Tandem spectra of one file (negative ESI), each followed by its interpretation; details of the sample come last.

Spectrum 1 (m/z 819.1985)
71.0125 3
85.0281 6
93.0333 23
111.0441 5 C6H7O2-
125.0235 6 C6H5O3-
134.0360 4
135.0441 59 C8H7O2-
137.0232 5
155.0344 5 C7H7O4-
173.0447 100 C7H9O5-
174.0481 4
179.0342 60 C9H7O4-
191.0554 41 C7H11O6-
285.0402 5 C15H9O6-
303.0504 12 C15H11O7-
353.0875 73 C16H17O9-
354.0904 4
465.1046 4
Assignment: C37H39O21-; most likely C37H40O21 as [M-H]-. No structure assigned. Confidence 0.82. Collision energy 27.5.

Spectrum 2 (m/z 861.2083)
147.0442 3
151.0028 8
178.9980 4
243.0292 7 C13H7O5-
255.0297 19
271.0246 35
272.0286 3
300.0275 67 C15H8O7-•
301.0345 27 C15H9O7-
609.1459 100 C27H29O16-
610.1490 16
Assignment: C39H41O22-; most likely C38H40O20 as [M+HCOO]-. No structure assigned. Likely class: Flavonoids. Confidence 0.74. Collision energy 27.5.

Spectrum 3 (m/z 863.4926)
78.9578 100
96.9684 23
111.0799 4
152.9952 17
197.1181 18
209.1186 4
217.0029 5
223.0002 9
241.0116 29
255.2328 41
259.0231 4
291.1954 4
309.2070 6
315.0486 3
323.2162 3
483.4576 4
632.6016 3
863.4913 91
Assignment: Tentative composition C43H76O15P-. Collision energy 27.5.

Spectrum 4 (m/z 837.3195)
59.0125 36
71.0125 25
89.0234 14
101.0233 14
110.0234 14
111.0439 16 C4H5N3O-•
122.0600 44 C5H6N4-•
134.0601 24 C8H8NO-
150.0555 18 C8H8NO2-
152.0345 18 C7H6NO3-
152.0708 77 C8H10NO2-
155.1068 50 C9H15O2-
190.0504 15 C10H8NO3-
199.0971 25 C10H15O4-
255.1132 14 C15H15N2O2-
283.1082 32 C16H15N2O3-
301.1193 20 C16H17N2O4-
319.1292 17 C16H19N2O5-
416.1613 22 C24H22N3O4-
639.2459 13
643.2415 35
657.2565 59 C35H37N4O9-
675.2672 91 C35H39N4O10-
676.2684 23
699.2629 15 C36H43O14-
805.2916 49 C40H45N4O14- (CH4O lost)
806.2991 14 C40H46N4O14-•
837.3207 100 C41H49N4O15- precursor
Assignment: [M-H]- of C41H50N4O15; probably Ep-PxB-2, COC(=O)C1C(=O)c2c([nH]c(Cc3[nH]c(C=O)c(C)c3CCOC3OC(CO)C(O)C(O)C3O)c2C)C1c1[nH]c(C=C2NC(=O)C(C(O)CO)=C2C)c(C)c1CCC(=O)O or a near isomer. Likely class: Tetrapyrroles and derivatives. Confidence 0.77. Collision energy 27.5.
Structure candidates for C41H50N4O15 [M-H]-, most likely first: 22% Ep-PxB-2, COC(=O)C1C(=O)c2c([nH]c(Cc3[nH]c(C=O)c(C)c3CCOC3OC(CO)C(O)C(O)C3O)c2C)C1c1[nH]c(C=C2NC(=O)C(C(O)CO)=C2C)c(C)c1CCC(=O)O; 78% something else

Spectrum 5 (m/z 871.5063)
71.0125 13
85.0283 3
87.0075 4
89.0232 13
101.0233 11
113.0233 6
119.0339 4
125.0234 5 C6H5O3-
161.0450 3
179.0551 3
183.1384 12 C11H19O2-
195.1385 12 C12H19O2-
213.1491 100 C12H21O3-
214.1525 6
235.0823 4 C9H15O7-
277.2172 44 C18H29O2-
278.2207 4
379.1248 5 C15H23O11-
397.1351 31 C15H25O12-
415.1458 11 C15H27O13-
Assignment: Tentative composition C45H75O16-. Collision energy 27.5.

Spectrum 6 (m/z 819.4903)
59.0125 4
61.9870 28
71.0125 5
101.0232 4
109.0647 6
195.1384 9 C12H19O2-
223.1337 4 C13H19O3-
245.1905 4
253.0926 17 C9H17O8-
275.2015 5 C18H27O2-
289.1809 100 C18H25O3-
290.1842 9
293.2122 79 C18H29O3-
294.2155 6
307.1916 5 C18H27O4-
525.2702 3
Assignment: Tentative composition C45H71O13-. Confidence 0.58. Collision energy 27.5.

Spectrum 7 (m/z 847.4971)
59.0123 9
74.9038 5
78.9577 91
79.9557 8
80.9639 27
94.9794 10
96.9684 18
152.9950 26 C3H6O5P-
195.1390 12 C12H19O2-
196.2420 6
225.0063 7
241.0116 35 C6H10O8P-
255.2326 64 C16H31O2-
275.2041 6
293.2123 26 C18H29O3-
417.4010 7
476.8562 7
524.3126 7
604.3266 7
847.4973 100 C43H76O14P- precursor
Assignment: Composition C43H76O14P-; not identified further. Likely class: Glycerophospholipids. Confidence 0.99. Collision energy 27.5.

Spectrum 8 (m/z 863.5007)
71.0125 17
83.0490 4
85.0282 4
87.0075 4
89.0232 13
101.0232 12
113.0234 6 C5H5O3-
119.0338 4
125.0234 6 C6H5O3-
163.1119 4
209.1177 100 C12H17O3-
210.1211 6
227.1283 12 C12H19O4-
235.0817 5 C9H15O7-
255.2327 57 C16H31O2-
256.2361 4
379.1247 8 C15H23O11-
397.1349 39 C15H25O12-
415.1458 8 C15H27O13-
Assignment: Tentative composition C43H75O17-. Confidence 0.62. Collision energy 27.5.

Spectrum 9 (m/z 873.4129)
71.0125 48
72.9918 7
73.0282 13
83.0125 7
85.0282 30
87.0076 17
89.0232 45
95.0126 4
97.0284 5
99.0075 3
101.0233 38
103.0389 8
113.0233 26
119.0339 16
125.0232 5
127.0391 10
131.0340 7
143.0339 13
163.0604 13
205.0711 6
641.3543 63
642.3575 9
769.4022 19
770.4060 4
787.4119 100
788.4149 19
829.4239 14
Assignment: Tentatively COC1C(O)C(OC2CCC3(C)C(CCC45CCC6C7(COC(=O)C7)OC4(O)C6(C)CCC35)C2)OC(C)C1OC1OC(CO)C(OC2OC(CO)C(O)C(O)C2O)C(O)C1O or a related isomer (C42H66O19, [M-H]-). Collision energy 27.5.

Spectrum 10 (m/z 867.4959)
61.9870 54
71.0125 14
85.0286 3
89.0231 15
101.0233 14
113.0233 10
125.0239 8 C6H5O3-
143.0338 3
161.0443 5
171.1019 100 C9H15O3-
172.1046 4
179.0554 4
235.0826 4
255.2069 4
255.2327 53 C16H31O2-
256.2353 4
277.2173 4
379.1253 18 C15H23O11-
397.1354 35 C15H25O12-
415.1454 8 C15H27O13-
551.2344 6 C24H39O14-
569.2443 4 C24H41O15-
635.3657 3
Assignment: Tentative composition C42H75O18-. Confidence 0.81. Collision energy 27.5.

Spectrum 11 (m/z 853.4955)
61.9870 39
71.0125 6
85.0283 7
89.0232 3
96.9589 22
101.0235 6 C4H5O3-
109.0647 7
113.0232 3
171.1019 14 C9H15O3-
211.1334 13 C12H19O3-
229.1442 9 C12H21O4-
235.0823 8 C9H15O7-
245.1906 4 C17H25O-
253.0925 23 C9H17O8-
289.1810 100 C18H25O3-
290.1847 9
291.1974 5 C18H27O3-
307.1919 6 C18H27O4-
309.2076 9 C18H29O4-
327.2177 78 C18H31O5-
328.2211 7
525.2690 4
563.3094 3
Assignment: Tentative composition C45H73O15-. Confidence 0.81. Collision energy 27.5.

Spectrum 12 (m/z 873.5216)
71.0125 4
85.0282 8
101.0232 4
125.0234 4
171.1018 22 C9H15O3-
211.1333 11 C12H19O3-
229.1445 9 C12H21O4-
253.0926 17 C9H17O8-
327.2176 100 C18H31O5-
328.2208 9
563.3068 9 C27H47O12-
637.4292 4
Assignment: Tentative composition C45H77O16-. Confidence 0.63. Collision energy 27.5.

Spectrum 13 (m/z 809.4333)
59.0125 25
61.9871 4
71.0125 7
89.0233 4
97.0647 3
101.0233 5
125.0233 3
125.0963 4 C8H13O-
163.1119 4 C11H15O-
167.1069 4
179.1438 4 C12H19O-
185.1174 6 C10H17O3-
191.1429 5
195.1386 11 C12H19O2-
205.1232 11 C13H17O2-
209.1176 14 C12H17O3-
223.1335 100 C13H19O3-
224.1369 5
235.0822 4
245.1912 8 C17H25O-
253.0929 13 C9H17O8-
289.1811 44 C18H25O3-
290.1846 4
307.1916 39 C18H27O4-
308.1951 3
459.2235 9 C22H35O10-
633.3276 5 C34H49O11-
Assignment: Tentative composition C42H65O15-. Confidence 0.81. Collision energy 27.5.

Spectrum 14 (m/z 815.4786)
59.0125 7
61.9870 10
75.0076 3
183.1383 6 C11H19O2-
195.1384 5 C12H19O2-
211.1334 100 C12H19O3-
212.1370 6
235.0816 4 C9H15O7-
253.0928 12 C9H17O8-
275.2013 5 C18H27O2-
293.2123 58 C18H29O3-
294.2149 5
447.2231 9 C21H35O10-
Assignment: Tentative composition C42H71O15-. Confidence 0.64. Collision energy 27.5.

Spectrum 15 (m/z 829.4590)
59.0125 13
71.0125 3
101.0232 4
171.1021 3
183.1385 5 C11H19O2-
209.1178 6 C12H17O3-
211.1334 100 C12H19O3-
212.1371 5
235.0819 4
245.1908 5 C17H25O-
253.0927 9 C9H17O8-
289.1810 28 C18H25O3-
307.1916 27 C18H27O4-
447.2233 5 C21H35O10-
621.3287 3
Assignment: Tentative composition C42H69O16-. Confidence 0.61. Collision energy 27.5.

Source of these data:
Organism listed for the study: Dioscorea bulbifera
MS platform: Q Exactive
Project: Reference metabolome of Dioscorea bulbifera, several tissues, redundant spectra removed
